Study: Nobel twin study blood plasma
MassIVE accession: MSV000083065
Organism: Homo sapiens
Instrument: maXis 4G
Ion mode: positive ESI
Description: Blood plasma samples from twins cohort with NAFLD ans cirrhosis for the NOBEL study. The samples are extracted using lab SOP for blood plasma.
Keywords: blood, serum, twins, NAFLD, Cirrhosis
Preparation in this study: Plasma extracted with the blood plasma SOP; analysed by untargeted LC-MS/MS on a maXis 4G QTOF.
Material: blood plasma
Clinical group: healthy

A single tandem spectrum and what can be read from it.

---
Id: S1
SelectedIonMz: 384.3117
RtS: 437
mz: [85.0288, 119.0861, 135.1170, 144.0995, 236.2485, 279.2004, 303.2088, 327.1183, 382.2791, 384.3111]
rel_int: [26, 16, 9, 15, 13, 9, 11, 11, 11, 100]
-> Best ion formula, uncertain: C22H42NO4+.
